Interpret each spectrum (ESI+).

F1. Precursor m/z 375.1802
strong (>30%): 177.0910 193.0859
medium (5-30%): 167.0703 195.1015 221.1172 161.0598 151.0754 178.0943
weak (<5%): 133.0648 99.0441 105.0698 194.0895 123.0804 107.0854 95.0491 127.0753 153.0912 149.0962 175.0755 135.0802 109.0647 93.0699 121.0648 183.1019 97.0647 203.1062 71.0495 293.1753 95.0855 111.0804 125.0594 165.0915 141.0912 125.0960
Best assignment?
C21H27O6+; most likely C21H26O6 as [M+H]+. No structure assigned. Estimated probability 0.80. Observed at 136 s.
Chance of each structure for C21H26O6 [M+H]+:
- 0.05 Hexahydrocurcumin, COc1cc(CCC(=O)CC(O)CCc2ccc(O)c(OC)c2)ccc1O
- 0.04 CC=Cc1cc(OC)c(O)c(C(CO)Cc2cc(OC)c(O)c(OC)c2)c1
- 0.04 COc1cc(C2Oc3c(OC)cc(CCCO)cc3C2C)cc(OC)c1O (in silico)
- 0.87 something else

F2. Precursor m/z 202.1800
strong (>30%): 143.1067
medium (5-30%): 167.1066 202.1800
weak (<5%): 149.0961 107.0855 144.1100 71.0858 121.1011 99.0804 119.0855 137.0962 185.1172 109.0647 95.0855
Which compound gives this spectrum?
Neutral losses: C3H9N to 143.1067. Likely Hexanoylcholine, CCCCCC(=O)OCC[N+](C)(C)C (C11H24NO2, [M]+). Class: Organonitrogen compounds. Estimated probability 0.72. Observed at 123 s.
Chance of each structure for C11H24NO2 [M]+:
- 0.72 Hexanoylcholine, CCCCCC(=O)OCC[N+](C)(C)C
- 0.28 something else

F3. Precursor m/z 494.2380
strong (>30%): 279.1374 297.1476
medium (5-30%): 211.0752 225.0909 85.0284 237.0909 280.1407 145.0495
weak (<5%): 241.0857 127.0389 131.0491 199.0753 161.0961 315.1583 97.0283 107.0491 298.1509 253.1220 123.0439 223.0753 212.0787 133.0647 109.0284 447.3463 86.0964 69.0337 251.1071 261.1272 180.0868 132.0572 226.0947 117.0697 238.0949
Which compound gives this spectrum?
C25H36NO9+; most likely C25H32O9 as [M+NH4]+. No structure assigned. Some main peaks are unassigned, so the spectrum may be mixed. Observed at 122 s.

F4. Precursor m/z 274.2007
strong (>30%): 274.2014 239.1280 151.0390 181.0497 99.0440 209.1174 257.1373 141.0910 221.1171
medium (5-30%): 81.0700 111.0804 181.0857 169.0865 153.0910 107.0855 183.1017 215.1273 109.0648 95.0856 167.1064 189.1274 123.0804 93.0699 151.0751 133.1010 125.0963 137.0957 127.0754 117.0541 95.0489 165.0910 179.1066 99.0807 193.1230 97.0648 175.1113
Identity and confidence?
Neutral losses: C3H9N to 215.1273. C14H28NO4+; most likely C14H28NO4 as [M]+. No structure assigned. A better scan would help confirm this. Estimated probability 0.79. Observed at 128 s.
Chance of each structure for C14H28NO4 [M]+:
- 0.10 2-(8-carboxyoctanoyloxy)ethyl-trimethylazanium, C[N+](C)(C)CCOC(=O)CCCCCCCC(=O)O (in silico)
- 0.90 something else

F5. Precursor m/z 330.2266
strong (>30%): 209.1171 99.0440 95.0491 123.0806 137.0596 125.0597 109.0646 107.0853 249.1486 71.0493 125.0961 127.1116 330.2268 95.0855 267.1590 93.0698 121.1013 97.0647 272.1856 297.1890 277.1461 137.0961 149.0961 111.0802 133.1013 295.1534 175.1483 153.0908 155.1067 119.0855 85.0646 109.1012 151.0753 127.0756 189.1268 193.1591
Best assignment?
Best ion formula, uncertain: C17H32NO5+. Estimated probability 0.86. Observed at 124 s.

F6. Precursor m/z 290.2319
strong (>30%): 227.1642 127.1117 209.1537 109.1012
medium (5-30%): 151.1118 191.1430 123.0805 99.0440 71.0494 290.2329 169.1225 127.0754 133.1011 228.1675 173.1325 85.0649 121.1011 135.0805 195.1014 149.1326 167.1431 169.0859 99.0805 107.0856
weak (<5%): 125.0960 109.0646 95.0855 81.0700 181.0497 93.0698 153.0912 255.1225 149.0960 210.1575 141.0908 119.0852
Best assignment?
C15H32NO4+; most likely C15H28O4 as [M+NH4]+. No structure assigned. Estimated probability 0.85. Observed at 130 s.

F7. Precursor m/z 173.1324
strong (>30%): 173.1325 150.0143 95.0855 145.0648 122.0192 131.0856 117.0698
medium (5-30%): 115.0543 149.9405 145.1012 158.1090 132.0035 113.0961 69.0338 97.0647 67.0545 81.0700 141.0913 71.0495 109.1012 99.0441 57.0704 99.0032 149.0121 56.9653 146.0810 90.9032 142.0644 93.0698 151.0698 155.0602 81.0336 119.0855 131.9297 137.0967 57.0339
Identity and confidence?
Neutral losses: C2H4 to 145.1012, C3H6 to 131.0856, C4H8 to 117.0698, C6H6 to 95.0855. Best ion formula, uncertain: C13H17+. Observed at 134 s.

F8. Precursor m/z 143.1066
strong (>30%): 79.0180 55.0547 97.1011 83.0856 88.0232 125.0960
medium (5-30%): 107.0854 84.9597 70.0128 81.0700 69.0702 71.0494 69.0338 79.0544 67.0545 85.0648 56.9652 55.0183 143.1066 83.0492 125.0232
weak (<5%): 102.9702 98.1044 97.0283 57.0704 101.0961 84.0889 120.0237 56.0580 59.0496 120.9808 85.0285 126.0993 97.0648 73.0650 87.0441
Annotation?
Neutral losses: H2O to 125.0960, 2 H2O to 107.0854, CH2O2 to 97.1011, C2H4O2 to 83.0856. C8H15O2+; most likely C8H14O2 as [M+H]+. No structure assigned. Estimated probability 0.85. Observed at 122 s.

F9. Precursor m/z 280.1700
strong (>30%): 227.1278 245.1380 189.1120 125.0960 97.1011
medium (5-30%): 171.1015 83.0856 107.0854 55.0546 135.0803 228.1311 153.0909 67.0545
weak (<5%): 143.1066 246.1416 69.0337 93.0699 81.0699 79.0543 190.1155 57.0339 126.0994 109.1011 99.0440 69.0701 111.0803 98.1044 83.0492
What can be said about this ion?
Fragments with one fitting formula: 135.0803 C9H11O+, 107.0854 C8H11+, 97.1011 C7H13+, 83.0856 C6H11+, 67.0545 C5H7+, 55.0546 C4H7+. Formula: undetermined. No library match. Observed at 134 s.

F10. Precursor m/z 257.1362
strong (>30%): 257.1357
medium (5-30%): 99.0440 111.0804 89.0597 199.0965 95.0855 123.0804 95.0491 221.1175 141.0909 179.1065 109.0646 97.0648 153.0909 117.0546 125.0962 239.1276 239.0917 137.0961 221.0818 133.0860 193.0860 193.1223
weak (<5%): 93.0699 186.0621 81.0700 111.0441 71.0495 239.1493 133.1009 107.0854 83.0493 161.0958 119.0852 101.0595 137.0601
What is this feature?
C11H22NaO5+; most likely C11H22O5 as [M+Na]+. No structure assigned. This ion alone may not settle the call. Estimated probability 0.87. Observed at 120 s.

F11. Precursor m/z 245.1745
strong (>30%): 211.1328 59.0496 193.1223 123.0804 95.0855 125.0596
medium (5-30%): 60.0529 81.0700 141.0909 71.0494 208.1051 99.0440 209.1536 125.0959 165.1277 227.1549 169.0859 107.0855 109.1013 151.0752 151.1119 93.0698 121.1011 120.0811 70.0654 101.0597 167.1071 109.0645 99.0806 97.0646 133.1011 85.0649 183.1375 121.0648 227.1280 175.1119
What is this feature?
Neutral losses: 2 H2O to 209.1536. Fragments with one fitting formula: 141.0909 C8H13O2+, 120.0811 C8H10N+, 109.1013 C8H13+, 99.0440 C5H7O2+, 95.0855 C7H11+, 81.0700 C6H9+, 71.0494 C4H7O+, 59.0496 C3H7O+. Formula: undetermined. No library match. Observed at 127 s.

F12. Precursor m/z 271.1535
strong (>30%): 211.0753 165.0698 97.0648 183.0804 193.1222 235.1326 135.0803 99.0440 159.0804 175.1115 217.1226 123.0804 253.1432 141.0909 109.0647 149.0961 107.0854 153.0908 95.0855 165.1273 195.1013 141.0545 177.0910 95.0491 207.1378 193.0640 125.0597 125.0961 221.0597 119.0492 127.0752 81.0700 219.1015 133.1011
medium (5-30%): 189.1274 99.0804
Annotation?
Neutral losses: H2O to 253.1432, 2 H2O to 235.1326, 3 H2O to 217.1226, CH2O2 + H2O to 207.1378. Best ion formula, uncertain: C14H23O5+. A better scan would help confirm this. Estimated probability 0.73. Observed at 124 s.

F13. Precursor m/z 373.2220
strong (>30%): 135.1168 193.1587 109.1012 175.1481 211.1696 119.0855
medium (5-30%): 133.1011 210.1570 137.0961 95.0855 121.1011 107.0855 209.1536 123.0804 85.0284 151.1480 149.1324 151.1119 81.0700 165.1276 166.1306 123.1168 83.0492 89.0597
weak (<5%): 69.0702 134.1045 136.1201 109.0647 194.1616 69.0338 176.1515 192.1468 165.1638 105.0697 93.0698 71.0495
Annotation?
Neutral losses: C6H10O5 to 211.1696, C6H12O6 to 193.1587. C19H33O7+; most likely C19H32O7 as [M+H]+. No structure assigned. Class: Fatty Acyls. Estimated probability 0.97. Observed at 133 s.
Chance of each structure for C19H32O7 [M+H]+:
- 0.12 CC1=CC(=O)CC(C)(C)C1CCC(C)OC1OC(CO)C(O)C(O)C1O
- 0.88 something else

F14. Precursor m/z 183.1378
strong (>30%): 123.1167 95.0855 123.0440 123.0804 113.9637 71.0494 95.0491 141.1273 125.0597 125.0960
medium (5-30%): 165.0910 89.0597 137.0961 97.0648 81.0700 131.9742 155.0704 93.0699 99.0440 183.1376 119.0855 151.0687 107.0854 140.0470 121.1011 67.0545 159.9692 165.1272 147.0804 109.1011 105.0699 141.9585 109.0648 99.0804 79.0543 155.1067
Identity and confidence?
Neutral losses: C2H2O to 141.1273, C2H6O to 137.0961, C2H4O2 to 123.1167. C11H19O2+; most likely C11H18O2 as [M+H]+. No structure assigned. Estimated probability 0.81. Observed at 135 s.
Chance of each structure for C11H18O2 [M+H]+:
- 0.11 6-(3-hexenyl)tetrahydro-2H-pyran-2-one, CCC=CCCC1CCCC(=O)O1
- 0.89 something else

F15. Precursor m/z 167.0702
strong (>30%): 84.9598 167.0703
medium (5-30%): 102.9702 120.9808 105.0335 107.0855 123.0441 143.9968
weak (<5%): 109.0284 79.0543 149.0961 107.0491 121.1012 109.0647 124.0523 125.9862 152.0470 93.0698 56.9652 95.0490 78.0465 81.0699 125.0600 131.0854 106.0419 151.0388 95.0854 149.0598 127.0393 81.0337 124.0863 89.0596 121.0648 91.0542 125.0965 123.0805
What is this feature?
C9H11O3+; most likely C9H10O3 as [M+H]+. No structure assigned. Some main peaks are unassigned, so the spectrum may be mixed. Observed at 137 s.

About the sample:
Source given for the study: environmental samples
MS platform: Q Exactive
Preparation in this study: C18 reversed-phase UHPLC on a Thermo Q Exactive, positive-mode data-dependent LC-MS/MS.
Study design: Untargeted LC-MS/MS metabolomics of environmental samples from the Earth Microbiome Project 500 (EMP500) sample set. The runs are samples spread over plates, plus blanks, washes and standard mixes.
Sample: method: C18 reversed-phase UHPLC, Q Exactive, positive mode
Study: EMP 500 Metabolomics
